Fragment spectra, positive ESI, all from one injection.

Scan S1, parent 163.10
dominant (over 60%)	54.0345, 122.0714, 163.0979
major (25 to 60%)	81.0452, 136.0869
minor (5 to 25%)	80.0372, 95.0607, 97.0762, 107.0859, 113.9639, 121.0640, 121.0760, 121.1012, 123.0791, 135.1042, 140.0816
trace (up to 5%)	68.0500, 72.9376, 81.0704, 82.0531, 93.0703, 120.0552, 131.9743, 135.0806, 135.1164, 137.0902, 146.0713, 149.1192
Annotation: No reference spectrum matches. No confident formula. Fragments with one fitting formula: 107.0859 C8H11+, 95.0607 C5H7N2+, 81.0452 C4H5N2+, 54.0345 C3H4N+. tR 10.2 min.

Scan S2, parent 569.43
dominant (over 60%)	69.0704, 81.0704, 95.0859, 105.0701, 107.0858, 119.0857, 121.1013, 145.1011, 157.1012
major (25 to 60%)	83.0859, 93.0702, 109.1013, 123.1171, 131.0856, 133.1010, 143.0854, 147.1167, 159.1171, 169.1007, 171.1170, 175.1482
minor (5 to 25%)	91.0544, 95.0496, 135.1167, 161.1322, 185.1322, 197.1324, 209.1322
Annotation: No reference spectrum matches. No confident formula. Fragments with one fitting formula: 171.1170 C13H15+, 169.1007 C13H13+, 161.1322 C12H17+, 157.1012 C12H13+, 143.0854 C11H11+, 119.0857 C9H11+, 109.1013 C8H13+, 107.0858 C8H11+, 105.0701 C8H9+, 95.0859 C7H11+, 95.0496 C6H7O+, 93.0702 C7H9+, 91.0544 C7H7+, 83.0859 C6H11+, 81.0704 C6H9+, 69.0704 C5H9+. Commonly read as 91.0544 (benzyl or tropylium), though other structures fit. tR 10.2 min.

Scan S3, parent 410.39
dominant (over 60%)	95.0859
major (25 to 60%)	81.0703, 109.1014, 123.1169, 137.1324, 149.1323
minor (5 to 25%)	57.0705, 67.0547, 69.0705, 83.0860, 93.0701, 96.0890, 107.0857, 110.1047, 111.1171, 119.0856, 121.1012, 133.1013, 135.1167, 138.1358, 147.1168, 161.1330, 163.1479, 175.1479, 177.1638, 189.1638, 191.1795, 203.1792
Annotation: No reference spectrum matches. No confident formula. Fragments with one fitting formula: 163.1479 C12H19+, 161.1330 C12H17+, 149.1323 C11H17+, 137.1324 C10H17+, 119.0856 C9H11+, 111.1171 C8H15+, 109.1014 C8H13+, 107.0857 C8H11+, 95.0859 C7H11+, 93.0701 C7H9+, 83.0860 C6H11+, 81.0703 C6H9+, 69.0705 C5H9+, 67.0547 C5H7+, 57.0705 C4H9+. tR 10.2 min.

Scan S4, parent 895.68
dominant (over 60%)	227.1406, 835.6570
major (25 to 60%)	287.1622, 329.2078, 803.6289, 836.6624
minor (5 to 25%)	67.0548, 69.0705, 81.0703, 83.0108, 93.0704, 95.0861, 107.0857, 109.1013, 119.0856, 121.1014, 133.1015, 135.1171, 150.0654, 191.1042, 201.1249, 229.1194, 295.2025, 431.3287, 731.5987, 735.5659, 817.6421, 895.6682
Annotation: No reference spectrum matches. No confident formula. Fragments with one fitting formula: 119.0856 C9H11+, 109.1013 C8H13+, 107.0857 C8H11+, 95.0861 C7H11+, 93.0704 C7H9+, 81.0703 C6H9+, 69.0705 C5H9+, 67.0548 C5H7+. tR 10.3 min.

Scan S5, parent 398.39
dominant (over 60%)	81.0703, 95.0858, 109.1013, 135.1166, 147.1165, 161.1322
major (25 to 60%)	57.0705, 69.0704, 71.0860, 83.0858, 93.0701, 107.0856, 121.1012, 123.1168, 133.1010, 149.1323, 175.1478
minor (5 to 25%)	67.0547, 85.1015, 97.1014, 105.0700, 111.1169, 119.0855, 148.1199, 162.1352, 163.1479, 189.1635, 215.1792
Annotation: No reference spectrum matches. No confident formula. Fragments with one fitting formula: 163.1479 C12H19+, 161.1322 C12H17+, 149.1323 C11H17+, 119.0855 C9H11+, 111.1169 C8H15+, 109.1013 C8H13+, 107.0856 C8H11+, 105.0700 C8H9+, 97.1014 C7H13+, 95.0858 C7H11+, 93.0701 C7H9+, 85.1015 C6H13+, 83.0858 C6H11+, 81.0703 C6H9+, 71.0860 C5H11+, 69.0704 C5H9+, 67.0547 C5H7+, 57.0705 C4H9+. tR 10.3 min.

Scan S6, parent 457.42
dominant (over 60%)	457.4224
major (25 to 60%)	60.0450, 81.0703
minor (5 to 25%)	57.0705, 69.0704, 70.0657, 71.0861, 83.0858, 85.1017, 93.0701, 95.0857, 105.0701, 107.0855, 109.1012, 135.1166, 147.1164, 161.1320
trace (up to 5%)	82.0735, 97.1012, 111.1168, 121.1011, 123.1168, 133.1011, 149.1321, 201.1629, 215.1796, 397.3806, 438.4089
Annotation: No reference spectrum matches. No confident formula. Fragments with one fitting formula: 161.1320 C12H17+, 149.1321 C11H17+, 111.1168 C8H15+, 109.1012 C8H13+, 107.0855 C8H11+, 105.0701 C8H9+, 97.1012 C7H13+, 95.0857 C7H11+, 93.0701 C7H9+, 85.1017 C6H13+, 83.0858 C6H11+, 81.0703 C6H9+, 71.0861 C5H11+, 70.0657 C4H8N+, 69.0704 C5H9+, 60.0450 C2H6NO+, 57.0705 C4H9+. Commonly read as 70.0657 (proline immonium), though other structures fit. tR 10.3 min.

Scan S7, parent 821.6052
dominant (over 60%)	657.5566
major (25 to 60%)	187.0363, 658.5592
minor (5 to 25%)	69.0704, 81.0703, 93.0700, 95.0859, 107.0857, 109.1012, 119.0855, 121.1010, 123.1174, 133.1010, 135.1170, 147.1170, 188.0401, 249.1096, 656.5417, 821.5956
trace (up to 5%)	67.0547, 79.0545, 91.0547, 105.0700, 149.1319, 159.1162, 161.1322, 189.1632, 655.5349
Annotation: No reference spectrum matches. No confident formula. Fragments with one fitting formula: 119.0855 C9H11+, 109.1012 C8H13+, 107.0857 C8H11+, 95.0859 C7H11+, 93.0700 C7H9+, 81.0703 C6H9+, 69.0704 C5H9+. tR 10.3 min.

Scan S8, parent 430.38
dominant (over 60%)	165.0910
minor (5 to 25%)	57.0706, 69.0705, 71.0861, 81.0704, 85.1017, 95.0860, 149.0961, 163.1118, 164.0832, 166.0943, 167.0702, 175.1118, 177.0911, 191.1065, 205.1222
trace (up to 5%)	83.0859, 109.1014, 137.0960, 151.0751, 159.1166, 177.1269, 187.1116, 201.1274, 206.1253, 219.1377, 311.2941, 430.3831
Annotation: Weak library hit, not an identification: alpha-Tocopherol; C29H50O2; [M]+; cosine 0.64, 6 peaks. No confident formula. Fragments with one fitting formula: 95.0860 C7H11+, 85.1017 C6H13+, 81.0704 C6H9+, 71.0861 C5H11+, 69.0705 C5H9+, 57.0706 C4H9+. tR 10.4 min.

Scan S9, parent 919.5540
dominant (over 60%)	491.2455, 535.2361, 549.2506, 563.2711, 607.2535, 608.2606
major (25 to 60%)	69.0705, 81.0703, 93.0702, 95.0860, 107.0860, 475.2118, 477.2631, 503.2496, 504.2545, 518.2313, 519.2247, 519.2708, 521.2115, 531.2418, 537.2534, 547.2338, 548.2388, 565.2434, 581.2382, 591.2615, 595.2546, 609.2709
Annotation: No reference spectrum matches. No confident formula. Fragments with one fitting formula: 107.0860 C8H11+, 95.0860 C7H11+, 93.0702 C7H9+, 81.0703 C6H9+, 69.0705 C5H9+. tR 10.4 min.

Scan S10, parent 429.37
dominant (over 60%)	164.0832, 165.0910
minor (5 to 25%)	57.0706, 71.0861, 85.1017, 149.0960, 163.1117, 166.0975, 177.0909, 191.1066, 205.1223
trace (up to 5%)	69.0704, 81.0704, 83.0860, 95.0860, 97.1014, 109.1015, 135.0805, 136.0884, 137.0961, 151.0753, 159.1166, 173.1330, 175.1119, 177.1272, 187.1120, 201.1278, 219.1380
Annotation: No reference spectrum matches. No confident formula. Fragments with one fitting formula: 166.0975 C8H12N3O+, 85.1017 C6H13+, 71.0861 C5H11+, 57.0706 C4H9+. tR 10.4 min.

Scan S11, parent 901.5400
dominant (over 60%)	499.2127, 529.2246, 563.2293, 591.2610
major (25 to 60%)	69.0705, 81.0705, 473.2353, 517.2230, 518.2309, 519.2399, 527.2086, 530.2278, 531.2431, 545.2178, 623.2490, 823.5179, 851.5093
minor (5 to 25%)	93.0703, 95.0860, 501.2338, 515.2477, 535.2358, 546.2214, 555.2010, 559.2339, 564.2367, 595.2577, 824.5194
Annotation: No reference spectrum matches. No confident formula. Fragments with one fitting formula: 95.0860 C7H11+, 93.0703 C7H9+, 81.0705 C6H9+, 69.0705 C5H9+. tR 10.4 min.

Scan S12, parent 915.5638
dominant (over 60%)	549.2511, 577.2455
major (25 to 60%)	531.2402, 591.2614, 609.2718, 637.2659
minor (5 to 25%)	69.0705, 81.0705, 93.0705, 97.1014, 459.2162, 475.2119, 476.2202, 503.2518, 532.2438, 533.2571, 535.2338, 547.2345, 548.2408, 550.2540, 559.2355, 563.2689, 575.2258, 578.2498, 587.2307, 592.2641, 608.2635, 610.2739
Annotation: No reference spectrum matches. No confident formula. Fragments with one fitting formula: 97.1014 C7H13+, 93.0705 C7H9+, 81.0705 C6H9+, 69.0705 C5H9+. tR 10.4 min.

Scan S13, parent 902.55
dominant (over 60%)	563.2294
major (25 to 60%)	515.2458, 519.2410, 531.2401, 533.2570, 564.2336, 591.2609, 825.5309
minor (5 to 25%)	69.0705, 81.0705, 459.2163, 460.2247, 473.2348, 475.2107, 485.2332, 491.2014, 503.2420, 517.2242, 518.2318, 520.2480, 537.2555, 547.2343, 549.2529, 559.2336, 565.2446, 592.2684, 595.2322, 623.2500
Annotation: Ion formula probably C55H73N4O7+. What was isolated is the M+1 isotope of that ion. Estimated probability 0.56. tR 10.5 min.

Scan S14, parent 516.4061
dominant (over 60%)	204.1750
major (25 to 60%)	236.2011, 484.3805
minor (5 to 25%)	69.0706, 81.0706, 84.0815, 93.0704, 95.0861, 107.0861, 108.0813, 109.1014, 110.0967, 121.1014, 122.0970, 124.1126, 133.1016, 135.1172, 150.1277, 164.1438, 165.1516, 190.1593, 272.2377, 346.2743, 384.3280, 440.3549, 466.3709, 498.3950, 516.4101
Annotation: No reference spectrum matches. No confident formula. Fragments with one fitting formula: 164.1438 C11H18N+, 150.1277 C10H16N+, 124.1126 C8H14N+, 122.0970 C8H12N+, 110.0967 C7H12N+, 109.1014 C8H13+, 108.0813 C7H10N+, 107.0861 C8H11+, 95.0861 C7H11+, 93.0704 C7H9+, 84.0815 C5H10N+, 81.0706 C6H9+, 69.0706 C5H9+. tR 10.5 min.

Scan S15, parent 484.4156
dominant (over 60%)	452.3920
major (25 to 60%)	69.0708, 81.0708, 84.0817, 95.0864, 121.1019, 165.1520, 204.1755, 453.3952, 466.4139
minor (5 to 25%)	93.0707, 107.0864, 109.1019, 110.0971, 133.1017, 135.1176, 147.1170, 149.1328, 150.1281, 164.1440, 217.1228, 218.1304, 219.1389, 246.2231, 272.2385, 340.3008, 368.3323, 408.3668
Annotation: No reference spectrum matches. No confident formula. Fragments with one fitting formula: 164.1440 C11H18N+, 150.1281 C10H16N+, 149.1328 C11H17+, 110.0971 C7H12N+, 109.1019 C8H13+, 107.0864 C8H11+, 95.0864 C7H11+, 93.0707 C7H9+, 84.0817 C5H10N+, 81.0708 C6H9+, 69.0708 C5H9+. Commonly read as 84.0817 (lysine or pipecolate immonium), though other structures fit. tR 10.5 min.

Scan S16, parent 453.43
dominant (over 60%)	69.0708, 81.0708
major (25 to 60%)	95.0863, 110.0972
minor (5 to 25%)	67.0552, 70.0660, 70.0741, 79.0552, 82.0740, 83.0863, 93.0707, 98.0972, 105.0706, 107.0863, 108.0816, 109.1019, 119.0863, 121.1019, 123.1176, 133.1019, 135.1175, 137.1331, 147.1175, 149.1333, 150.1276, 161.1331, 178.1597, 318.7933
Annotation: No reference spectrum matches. No confident formula. Fragments with one fitting formula: 161.1331 C12H17+, 150.1276 C10H16N+, 149.1333 C11H17+, 137.1331 C10H17+, 119.0863 C9H11+, 110.0972 C7H12N+, 109.1019 C8H13+, 108.0816 C7H10N+, 107.0863 C8H11+, 105.0706 C8H9+, 98.0972 C6H12N+, 95.0863 C7H11+, 93.0707 C7H9+, 83.0863 C6H11+, 81.0708 C6H9+, 79.0552 C6H7+, 70.0660 C4H8N+, 69.0708 C5H9+, 67.0552 C5H7+. tR 10.5 min.

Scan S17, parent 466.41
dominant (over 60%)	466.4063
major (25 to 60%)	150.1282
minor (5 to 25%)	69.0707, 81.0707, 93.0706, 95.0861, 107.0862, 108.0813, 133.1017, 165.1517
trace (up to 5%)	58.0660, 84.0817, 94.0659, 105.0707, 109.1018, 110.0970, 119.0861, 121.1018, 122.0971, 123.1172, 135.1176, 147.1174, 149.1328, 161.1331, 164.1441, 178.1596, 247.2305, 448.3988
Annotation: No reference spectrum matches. No confident formula. Fragments with one fitting formula: 164.1441 C11H18N+, 161.1331 C12H17+, 150.1282 C10H16N+, 149.1328 C11H17+, 122.0971 C8H12N+, 119.0861 C9H11+, 110.0970 C7H12N+, 109.1018 C8H13+, 108.0813 C7H10N+, 107.0862 C8H11+, 105.0707 C8H9+, 95.0861 C7H11+, 94.0659 C6H8N+, 93.0706 C7H9+, 84.0817 C5H10N+, 81.0707 C6H9+, 69.0707 C5H9+, 58.0660 C3H8N+. tR 10.5 min.

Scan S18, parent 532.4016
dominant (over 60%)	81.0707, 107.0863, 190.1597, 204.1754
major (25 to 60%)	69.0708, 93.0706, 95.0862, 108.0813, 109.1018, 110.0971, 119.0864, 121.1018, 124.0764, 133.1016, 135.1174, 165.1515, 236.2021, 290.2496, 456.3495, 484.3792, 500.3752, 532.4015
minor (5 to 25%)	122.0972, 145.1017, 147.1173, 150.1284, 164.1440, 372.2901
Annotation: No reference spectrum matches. No confident formula. Fragments with one fitting formula: 164.1440 C11H18N+, 150.1284 C10H16N+, 124.0764 C7H10NO+, 122.0972 C8H12N+, 119.0864 C9H11+, 110.0971 C7H12N+, 109.1018 C8H13+, 108.0813 C7H10N+, 107.0863 C8H11+, 95.0862 C7H11+, 93.0706 C7H9+, 81.0707 C6H9+, 69.0708 C5H9+. tR 10.5 min.

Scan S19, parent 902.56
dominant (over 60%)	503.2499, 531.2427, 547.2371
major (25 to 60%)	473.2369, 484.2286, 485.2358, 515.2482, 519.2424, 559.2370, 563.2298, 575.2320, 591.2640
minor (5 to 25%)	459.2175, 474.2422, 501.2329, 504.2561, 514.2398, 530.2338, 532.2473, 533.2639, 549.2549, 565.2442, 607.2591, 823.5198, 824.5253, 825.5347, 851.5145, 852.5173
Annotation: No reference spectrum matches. No confident formula. tR 10.5 min.

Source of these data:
Organism: Euphorbiaceae
Instrument: Q-Exactive Plus
Preparation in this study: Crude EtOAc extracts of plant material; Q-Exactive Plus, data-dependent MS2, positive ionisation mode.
Method: Q-Exactive Plus, ddMS2, positive mode
Setting: New Caledonia
Material: plant crude extract
Extract: ethyl acetate
Data set: New Caledonian Euphorbiaceae part1
